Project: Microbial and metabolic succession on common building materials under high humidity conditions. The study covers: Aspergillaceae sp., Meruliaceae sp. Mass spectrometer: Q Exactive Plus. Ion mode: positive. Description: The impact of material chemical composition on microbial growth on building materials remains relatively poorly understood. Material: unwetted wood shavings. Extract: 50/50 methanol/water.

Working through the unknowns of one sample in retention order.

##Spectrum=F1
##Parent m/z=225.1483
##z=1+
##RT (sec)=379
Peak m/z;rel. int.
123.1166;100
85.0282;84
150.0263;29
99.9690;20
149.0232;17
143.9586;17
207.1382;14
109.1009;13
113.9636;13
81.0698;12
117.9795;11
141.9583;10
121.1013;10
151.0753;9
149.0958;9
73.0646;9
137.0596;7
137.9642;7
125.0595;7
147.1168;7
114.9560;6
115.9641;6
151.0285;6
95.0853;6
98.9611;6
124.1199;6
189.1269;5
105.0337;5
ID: C13H21O3+; most likely C13H20O3 as [M+H]+. No structure assigned.
Candidates for C13H20O3 [M+H]+, with the chance of each: CC(=O)CC(=O)C1=C(C)CC(O)CC1(C)C (14%) | none of these (86%)
Peak formulas, by exact mass: 73.0646: C4H9O+ (loss of C9H12O2) | 81.0698: C6H9+ (loss of C7H12O3) | 85.0282: C4H5O2+ (loss of C9H16O) | 95.0853: C7H11+ (loss of C6H10O3) | 105.0337: C7H5O+ (loss of C6H16O2) | 109.1009: C8H13+ (loss of C5H8O3) | 121.1013: C9H13+ (loss of C4H8O3) | 123.1166: C9H15+ (loss of C4H6O3) | 125.0595: C7H9O2+ (loss of C6H12O) | 137.0596: C8H9O2+ (loss of C5H12O) | 147.1168: C11H15+ (loss of C2H6O3) | 149.0958: C10H13O+ (loss of C3H8O2) | 151.0753: C9H11O2+ (loss of C4H10O) | 189.1269: C13H17O+ (loss of 2 H2O) | 207.1382: C13H19O2+ (loss of H2O)

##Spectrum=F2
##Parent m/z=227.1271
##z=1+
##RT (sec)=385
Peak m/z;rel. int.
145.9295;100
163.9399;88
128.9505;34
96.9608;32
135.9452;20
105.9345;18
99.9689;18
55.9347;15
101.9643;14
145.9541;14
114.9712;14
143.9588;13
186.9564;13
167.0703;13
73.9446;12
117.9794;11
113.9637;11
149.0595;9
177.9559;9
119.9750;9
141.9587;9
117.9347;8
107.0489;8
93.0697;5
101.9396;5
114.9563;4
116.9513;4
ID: Tentative composition C12H19O4+. The call may need more than this one scan. Much of the strong signal is not assigned to this ion.

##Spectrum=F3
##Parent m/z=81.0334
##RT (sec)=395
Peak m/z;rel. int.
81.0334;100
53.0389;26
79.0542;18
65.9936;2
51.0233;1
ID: Tentative composition C5H5O+.
Peak formulas, by exact mass: 51.0233: C4H3+ (loss of CH2O) | 53.0389: C4H5+ (loss of CO) | 81.0334: C5H5O+ precursor

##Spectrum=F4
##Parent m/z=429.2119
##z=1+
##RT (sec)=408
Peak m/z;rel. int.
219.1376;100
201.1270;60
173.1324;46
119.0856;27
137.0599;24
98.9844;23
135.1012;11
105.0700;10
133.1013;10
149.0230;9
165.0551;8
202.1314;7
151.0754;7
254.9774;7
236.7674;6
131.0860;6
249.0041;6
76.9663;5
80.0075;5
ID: Tentative composition C21H33O9+.
Peak formulas, by exact mass: 105.0700: C8H9+ | 119.0856: C9H11+ | 131.0860: C10H11+ | 133.1013: C10H13+ | 135.1012: C6H15O3+ | 137.0599: C8H9O2+ | 149.0230: C8H5O3+ | 151.0754: C9H11O2+ | 165.0551: C9H9O3+ | 173.1324: C13H17+ | 201.1270: C14H17O+ | 219.1376: C14H19O2+

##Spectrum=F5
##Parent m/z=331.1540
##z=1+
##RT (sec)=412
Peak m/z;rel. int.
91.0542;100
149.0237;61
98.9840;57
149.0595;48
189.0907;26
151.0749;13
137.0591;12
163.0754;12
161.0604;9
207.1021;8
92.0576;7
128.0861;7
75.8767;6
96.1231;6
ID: C19H23O5+; most likely C19H22O5 as [M+H]+. No structure assigned.
Peak formulas, by exact mass: 91.0542: C7H7+ | 137.0591: C8H9O2+ (loss of C11H14O3) | 149.0237: C8H5O3+ (loss of C11H18O2) | 149.0595: C9H9O2+ (loss of C10H14O3) | 151.0749: C9H11O2+ (loss of C10H12O3) | 161.0604: C10H9O2+ (loss of C9H14O3) | 163.0754: C10H11O2+ (loss of C9H12O3) | 189.0907: C12H13O2+ (loss of C7H10O3) | 207.1021: C12H15O3+ (loss of C7H8O2)

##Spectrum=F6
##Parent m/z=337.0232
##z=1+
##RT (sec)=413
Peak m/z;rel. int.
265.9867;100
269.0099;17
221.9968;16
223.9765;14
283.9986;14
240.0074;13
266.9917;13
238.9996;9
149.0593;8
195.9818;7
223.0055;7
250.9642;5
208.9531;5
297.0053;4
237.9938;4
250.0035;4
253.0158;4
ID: Candidate ion formulas, none certain: C12H9N4O6S+ (88% of fragment height). The first would be C12H8N4O6S as [M+H]+. Under C12H9N4O6S+: assigned ions: 240.0074 C8H6N3O4S+, 223.0055 C10H7O4S+, 149.0593 C9H9O2+.

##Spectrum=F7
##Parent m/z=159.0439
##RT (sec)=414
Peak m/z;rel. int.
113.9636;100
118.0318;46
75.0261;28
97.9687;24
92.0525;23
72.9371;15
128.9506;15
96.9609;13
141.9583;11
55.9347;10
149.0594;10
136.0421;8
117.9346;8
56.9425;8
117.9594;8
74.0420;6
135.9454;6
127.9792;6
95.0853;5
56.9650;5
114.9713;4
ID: Tentative composition C10H7O2+. Another ion of the same compound would help confirm this. Much of the strong signal is not assigned to this ion.

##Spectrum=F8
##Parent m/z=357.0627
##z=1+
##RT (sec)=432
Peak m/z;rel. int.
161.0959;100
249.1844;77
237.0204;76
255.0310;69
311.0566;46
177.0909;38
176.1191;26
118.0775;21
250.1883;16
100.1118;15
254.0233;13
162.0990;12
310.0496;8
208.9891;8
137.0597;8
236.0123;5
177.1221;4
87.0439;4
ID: Precursor loses CH2O2 to 311.0566. Small ions: 137.0597 C8H9O2+, 100.1118 C6H14N+.
